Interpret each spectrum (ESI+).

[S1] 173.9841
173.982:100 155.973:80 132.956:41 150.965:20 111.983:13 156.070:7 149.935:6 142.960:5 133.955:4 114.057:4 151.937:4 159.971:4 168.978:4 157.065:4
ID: Likely inorganic or metal-containing ion. Confidence 0.80. tR 0.7 min.

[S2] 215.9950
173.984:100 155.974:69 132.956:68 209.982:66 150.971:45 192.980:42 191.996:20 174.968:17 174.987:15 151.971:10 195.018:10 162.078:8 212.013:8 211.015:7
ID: Likely inorganic or metal-containing ion. Confidence 0.80. tR 0.3 min.

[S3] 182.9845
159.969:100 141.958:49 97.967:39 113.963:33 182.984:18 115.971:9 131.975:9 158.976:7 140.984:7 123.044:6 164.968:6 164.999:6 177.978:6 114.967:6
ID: Likely inorganic or metal-containing ion. Confidence 0.80. tR 0.3 min.

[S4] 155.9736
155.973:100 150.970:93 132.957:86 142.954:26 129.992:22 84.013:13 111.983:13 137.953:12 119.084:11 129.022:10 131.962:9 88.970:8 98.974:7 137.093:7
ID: Likely inorganic or metal-containing ion. Confidence 0.80. tR 0.3 min.

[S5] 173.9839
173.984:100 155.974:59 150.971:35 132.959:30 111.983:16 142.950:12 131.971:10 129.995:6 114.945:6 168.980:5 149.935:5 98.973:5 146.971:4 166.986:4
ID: Likely inorganic or metal-containing ion. Confidence 0.80. tR 0.6 min.

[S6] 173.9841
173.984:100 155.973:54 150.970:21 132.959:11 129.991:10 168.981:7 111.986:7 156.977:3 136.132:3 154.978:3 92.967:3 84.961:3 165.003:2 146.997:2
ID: Likely inorganic or metal-containing ion. Confidence 0.80. tR 0.3 min.

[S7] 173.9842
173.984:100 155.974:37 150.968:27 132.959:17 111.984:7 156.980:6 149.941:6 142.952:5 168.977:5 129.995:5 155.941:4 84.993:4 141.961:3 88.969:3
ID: Likely inorganic or metal-containing ion. Confidence 0.80. tR 0.7 min.

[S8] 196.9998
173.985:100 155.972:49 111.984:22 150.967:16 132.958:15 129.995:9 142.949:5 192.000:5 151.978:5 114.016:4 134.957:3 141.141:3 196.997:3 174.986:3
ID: Likely inorganic or metal-containing ion. Confidence 0.80. tR 0.3 min.

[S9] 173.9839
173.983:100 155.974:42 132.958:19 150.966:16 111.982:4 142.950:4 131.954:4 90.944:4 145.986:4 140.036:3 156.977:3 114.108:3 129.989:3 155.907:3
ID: Likely inorganic or metal-containing ion. Confidence 0.80. tR 0.7 min.

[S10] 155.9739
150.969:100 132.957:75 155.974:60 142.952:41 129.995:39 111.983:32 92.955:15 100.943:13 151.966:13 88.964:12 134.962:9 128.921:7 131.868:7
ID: Likely inorganic or metal-containing ion. Confidence 0.80. tR 0.3 min.

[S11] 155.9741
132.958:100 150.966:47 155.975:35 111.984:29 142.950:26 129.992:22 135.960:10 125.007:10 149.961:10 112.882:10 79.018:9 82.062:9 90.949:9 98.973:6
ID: Likely inorganic or metal-containing ion. Confidence 0.80. tR 0.3 min.

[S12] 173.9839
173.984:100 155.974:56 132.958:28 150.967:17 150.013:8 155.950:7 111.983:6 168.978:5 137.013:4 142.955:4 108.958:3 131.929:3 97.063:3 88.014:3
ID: Likely inorganic or metal-containing ion. Confidence 0.80. tR 0.6 min.

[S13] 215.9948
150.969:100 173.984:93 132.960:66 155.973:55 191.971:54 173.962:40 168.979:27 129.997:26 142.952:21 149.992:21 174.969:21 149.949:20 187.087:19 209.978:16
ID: Likely inorganic or metal-containing ion. A better scan would help confirm this. Confidence 0.78. tR 0.3 min.

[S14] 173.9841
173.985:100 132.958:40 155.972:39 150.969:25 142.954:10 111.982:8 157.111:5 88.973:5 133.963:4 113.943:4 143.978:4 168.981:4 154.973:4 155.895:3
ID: Likely inorganic or metal-containing ion. Confidence 0.80. tR 0.7 min.

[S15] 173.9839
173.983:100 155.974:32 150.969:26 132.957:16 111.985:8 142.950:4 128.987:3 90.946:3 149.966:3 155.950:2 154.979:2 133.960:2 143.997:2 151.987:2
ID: Likely inorganic or metal-containing ion. Confidence 0.80. tR 0.3 min.

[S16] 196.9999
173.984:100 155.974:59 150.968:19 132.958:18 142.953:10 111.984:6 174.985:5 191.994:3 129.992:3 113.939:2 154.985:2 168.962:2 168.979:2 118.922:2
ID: Likely inorganic or metal-containing ion. Confidence 0.80. tR 0.3 min.

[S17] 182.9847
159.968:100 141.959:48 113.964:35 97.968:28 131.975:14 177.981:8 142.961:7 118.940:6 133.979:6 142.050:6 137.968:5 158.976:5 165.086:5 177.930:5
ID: Likely inorganic or metal-containing ion. Confidence 0.80. tR 0.3 min.

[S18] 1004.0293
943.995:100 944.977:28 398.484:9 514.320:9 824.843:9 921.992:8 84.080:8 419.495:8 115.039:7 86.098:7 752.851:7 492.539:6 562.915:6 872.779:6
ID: Not annotated. tR 0.5 min.

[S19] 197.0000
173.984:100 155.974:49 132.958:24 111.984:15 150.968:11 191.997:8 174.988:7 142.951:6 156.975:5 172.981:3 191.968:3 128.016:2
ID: Likely inorganic or metal-containing ion. Confidence 0.80. tR 0.3 min.

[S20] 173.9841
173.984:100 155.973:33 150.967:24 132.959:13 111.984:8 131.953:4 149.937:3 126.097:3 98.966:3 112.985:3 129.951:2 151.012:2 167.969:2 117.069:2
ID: Likely inorganic or metal-containing ion. Confidence 0.80. tR 0.6 min.

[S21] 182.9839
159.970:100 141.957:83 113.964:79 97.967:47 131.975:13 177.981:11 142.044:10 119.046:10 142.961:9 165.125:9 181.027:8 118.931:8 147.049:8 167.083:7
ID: Likely inorganic or metal-containing ion. Confidence 0.80. tR 0.3 min.

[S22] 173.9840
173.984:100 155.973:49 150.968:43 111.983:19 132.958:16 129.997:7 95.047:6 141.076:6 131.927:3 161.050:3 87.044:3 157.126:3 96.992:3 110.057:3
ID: Likely inorganic or metal-containing ion. Confidence 0.80. tR 0.6 min.

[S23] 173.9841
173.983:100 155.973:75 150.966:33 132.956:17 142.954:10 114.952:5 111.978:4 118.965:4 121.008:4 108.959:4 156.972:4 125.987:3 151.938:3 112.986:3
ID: Likely inorganic or metal-containing ion. Confidence 0.80. tR 0.7 min.

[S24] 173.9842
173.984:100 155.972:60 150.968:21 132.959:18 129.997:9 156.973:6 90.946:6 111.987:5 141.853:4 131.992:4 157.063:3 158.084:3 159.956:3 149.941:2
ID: Likely inorganic or metal-containing ion. Confidence 0.80. tR 0.3 min.

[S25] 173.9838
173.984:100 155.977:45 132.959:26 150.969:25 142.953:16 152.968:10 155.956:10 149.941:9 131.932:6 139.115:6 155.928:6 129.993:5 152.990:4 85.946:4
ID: Likely inorganic or metal-containing ion. Confidence 0.80. tR 0.7 min.

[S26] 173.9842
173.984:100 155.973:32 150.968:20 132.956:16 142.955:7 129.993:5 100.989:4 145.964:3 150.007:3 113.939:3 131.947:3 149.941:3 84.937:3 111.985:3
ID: Likely inorganic or metal-containing ion. Confidence 0.80. tR 0.6 min.

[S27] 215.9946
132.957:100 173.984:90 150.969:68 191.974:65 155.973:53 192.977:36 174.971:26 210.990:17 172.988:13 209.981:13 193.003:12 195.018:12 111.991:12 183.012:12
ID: Ion formula probably C7H6NO5S+. A better scan would help confirm this. Some main peaks are unassigned, so the spectrum may be mixed. tR 0.3 min.

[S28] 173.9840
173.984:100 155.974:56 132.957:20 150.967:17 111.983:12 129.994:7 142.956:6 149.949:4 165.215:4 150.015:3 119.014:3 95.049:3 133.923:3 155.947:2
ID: Likely inorganic or metal-containing ion. Confidence 0.80. tR 0.8 min.

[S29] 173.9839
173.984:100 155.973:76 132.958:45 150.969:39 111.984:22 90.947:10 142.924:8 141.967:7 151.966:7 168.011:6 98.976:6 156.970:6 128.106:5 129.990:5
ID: Likely inorganic or metal-containing ion. Confidence 0.80. tR 0.6 min.

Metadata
Instrument: maXis
Run type: blank
Data set: CalTech murine model autism study
